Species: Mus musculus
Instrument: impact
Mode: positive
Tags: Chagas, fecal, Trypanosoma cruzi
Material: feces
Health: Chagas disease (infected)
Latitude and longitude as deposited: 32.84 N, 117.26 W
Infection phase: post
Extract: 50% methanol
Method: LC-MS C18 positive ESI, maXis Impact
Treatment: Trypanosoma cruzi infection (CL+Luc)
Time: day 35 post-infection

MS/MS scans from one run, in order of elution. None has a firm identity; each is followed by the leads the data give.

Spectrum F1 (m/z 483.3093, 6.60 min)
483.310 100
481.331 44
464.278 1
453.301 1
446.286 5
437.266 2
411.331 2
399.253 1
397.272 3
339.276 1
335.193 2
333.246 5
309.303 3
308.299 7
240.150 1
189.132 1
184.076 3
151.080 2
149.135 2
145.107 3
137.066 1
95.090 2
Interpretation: Tentative composition C28H44NaO5+. Another ion of the same compound would help confirm this.

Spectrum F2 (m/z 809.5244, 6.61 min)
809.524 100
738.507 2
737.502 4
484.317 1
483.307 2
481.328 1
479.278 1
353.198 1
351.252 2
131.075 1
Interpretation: Tentative composition C39H78NaO15+. Another ion of the same compound would help confirm this.

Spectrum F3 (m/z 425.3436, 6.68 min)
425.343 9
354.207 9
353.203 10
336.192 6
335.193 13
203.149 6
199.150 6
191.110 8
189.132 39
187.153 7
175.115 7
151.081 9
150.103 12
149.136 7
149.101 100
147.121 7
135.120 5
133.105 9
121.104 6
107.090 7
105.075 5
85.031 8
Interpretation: Tentative composition C29H45O2+. Much of the strong signal is not assigned to this ion.

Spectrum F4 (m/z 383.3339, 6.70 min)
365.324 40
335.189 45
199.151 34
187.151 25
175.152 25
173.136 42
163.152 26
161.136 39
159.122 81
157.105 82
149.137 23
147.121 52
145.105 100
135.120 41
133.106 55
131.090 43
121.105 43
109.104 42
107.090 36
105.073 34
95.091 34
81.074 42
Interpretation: Ion formula C27H43O+; adduct and structure open. Much of the strong signal is not assigned to this ion.

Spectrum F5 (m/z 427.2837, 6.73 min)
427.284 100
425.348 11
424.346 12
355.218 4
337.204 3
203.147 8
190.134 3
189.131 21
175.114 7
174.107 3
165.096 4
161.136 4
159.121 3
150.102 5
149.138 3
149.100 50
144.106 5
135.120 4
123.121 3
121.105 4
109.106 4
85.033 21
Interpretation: Tentative composition C25H40NaO4+. Another ion of the same compound would help confirm this. Much of the strong signal is not assigned to this ion.

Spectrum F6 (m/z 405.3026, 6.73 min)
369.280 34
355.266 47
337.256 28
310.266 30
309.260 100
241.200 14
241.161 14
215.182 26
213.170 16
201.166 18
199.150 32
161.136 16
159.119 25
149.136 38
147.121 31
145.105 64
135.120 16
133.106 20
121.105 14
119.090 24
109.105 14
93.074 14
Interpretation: Ion formula C25H41O4+; adduct and structure open. This scan alone may not settle the call.

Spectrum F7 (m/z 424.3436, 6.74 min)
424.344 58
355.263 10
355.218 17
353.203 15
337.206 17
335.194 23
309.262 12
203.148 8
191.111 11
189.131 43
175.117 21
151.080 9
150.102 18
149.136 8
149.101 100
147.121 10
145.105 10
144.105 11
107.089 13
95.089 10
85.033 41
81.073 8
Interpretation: Tentative composition C25H46NO4+. This scan alone may not settle the call. Much of the strong signal is not assigned to this ion.

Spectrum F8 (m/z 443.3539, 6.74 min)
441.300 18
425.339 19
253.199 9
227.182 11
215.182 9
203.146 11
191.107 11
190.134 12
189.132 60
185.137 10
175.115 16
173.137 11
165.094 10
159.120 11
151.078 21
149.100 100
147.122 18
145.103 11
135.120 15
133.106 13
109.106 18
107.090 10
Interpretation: Tentative composition C29H47O3+. This scan alone may not settle the call. Much of the strong signal is not assigned to this ion.

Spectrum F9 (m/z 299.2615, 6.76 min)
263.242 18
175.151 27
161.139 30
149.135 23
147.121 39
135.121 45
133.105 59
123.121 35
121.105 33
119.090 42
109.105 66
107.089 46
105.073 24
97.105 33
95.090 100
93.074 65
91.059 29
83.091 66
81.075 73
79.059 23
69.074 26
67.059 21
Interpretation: Ion formula C18H35O3+; adduct and structure open. This scan alone may not settle the call. Much of the strong signal is not assigned to this ion.

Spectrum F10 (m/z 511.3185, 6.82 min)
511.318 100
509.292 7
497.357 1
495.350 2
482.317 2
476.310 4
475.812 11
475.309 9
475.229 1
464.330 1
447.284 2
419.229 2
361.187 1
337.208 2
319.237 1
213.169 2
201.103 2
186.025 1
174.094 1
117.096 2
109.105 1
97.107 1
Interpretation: Tentative composition C26H49NaO6P+. Another ion of the same compound would help confirm this.

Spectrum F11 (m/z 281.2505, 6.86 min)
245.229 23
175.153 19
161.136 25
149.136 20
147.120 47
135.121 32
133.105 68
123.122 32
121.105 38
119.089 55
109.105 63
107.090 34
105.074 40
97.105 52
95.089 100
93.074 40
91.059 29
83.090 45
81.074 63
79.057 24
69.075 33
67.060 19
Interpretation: Ion formula C18H33O2+; adduct and structure open. Much of the strong signal is not assigned to this ion.

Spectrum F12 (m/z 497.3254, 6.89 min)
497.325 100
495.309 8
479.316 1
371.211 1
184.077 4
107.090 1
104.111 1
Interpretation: Formula candidates: C26H45N2O7+ (81% of fragment height). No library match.

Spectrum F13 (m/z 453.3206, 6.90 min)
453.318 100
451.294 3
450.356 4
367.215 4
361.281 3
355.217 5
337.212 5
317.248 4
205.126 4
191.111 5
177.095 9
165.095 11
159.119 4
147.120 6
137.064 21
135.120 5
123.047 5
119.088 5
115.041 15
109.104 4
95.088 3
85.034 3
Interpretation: Ion formula C24H46NaO6+; adduct and structure open. This scan alone may not settle the call.

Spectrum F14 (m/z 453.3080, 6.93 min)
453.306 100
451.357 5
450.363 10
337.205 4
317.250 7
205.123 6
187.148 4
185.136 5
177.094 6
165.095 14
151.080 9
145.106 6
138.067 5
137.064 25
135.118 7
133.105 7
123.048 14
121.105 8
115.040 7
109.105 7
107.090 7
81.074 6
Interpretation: No formula scored well. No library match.

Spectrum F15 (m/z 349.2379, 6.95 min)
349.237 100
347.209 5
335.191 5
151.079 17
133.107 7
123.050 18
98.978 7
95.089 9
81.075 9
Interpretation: Ion formula C21H33O4+; adduct and structure open. This scan alone may not settle the call.

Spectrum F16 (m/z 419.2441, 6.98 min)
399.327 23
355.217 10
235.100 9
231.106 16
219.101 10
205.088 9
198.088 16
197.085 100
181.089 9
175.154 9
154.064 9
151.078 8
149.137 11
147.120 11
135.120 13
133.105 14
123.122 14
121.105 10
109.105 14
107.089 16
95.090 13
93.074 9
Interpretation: Tentative composition C24H35O6+. This scan alone may not settle the call. Much of the strong signal is not assigned to this ion.

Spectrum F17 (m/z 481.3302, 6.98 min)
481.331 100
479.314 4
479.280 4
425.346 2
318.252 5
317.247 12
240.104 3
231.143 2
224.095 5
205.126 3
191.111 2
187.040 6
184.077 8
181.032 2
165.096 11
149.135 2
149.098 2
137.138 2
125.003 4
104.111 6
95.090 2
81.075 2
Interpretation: No formula scored well. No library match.

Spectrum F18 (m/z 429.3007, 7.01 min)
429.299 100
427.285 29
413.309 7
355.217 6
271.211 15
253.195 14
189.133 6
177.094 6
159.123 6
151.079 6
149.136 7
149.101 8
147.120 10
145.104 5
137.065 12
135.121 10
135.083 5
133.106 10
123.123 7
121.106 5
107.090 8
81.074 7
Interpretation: Tentative composition C27H41O4+.

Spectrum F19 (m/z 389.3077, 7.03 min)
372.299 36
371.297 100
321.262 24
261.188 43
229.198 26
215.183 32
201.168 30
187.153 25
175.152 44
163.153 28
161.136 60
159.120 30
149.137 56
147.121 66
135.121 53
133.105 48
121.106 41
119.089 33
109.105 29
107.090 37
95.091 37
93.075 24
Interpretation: Ion formula C25H41O3+; adduct and structure open. This scan alone may not settle the call. Much of the strong signal is not assigned to this ion.

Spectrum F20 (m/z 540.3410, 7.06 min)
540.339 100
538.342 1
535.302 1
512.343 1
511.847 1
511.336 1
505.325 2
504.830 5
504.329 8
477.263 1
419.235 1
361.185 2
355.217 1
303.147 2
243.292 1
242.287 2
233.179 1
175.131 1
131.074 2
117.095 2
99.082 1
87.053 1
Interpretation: Losses from the precursor: CO to 512.343. No formula scored well. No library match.

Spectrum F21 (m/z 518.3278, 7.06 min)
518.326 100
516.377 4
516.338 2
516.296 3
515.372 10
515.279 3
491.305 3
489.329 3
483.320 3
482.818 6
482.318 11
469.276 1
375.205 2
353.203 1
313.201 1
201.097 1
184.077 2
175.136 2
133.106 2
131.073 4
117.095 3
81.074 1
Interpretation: Tentative composition C26H49NO7P+. This scan alone may not settle the call.

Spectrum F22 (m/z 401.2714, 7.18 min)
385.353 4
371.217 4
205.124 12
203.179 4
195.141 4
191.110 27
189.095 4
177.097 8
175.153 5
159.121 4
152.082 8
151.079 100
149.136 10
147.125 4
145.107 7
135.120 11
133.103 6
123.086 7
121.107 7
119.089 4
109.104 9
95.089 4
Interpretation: Tentative composition C25H37O4+. Much of the strong signal is not assigned to this ion.
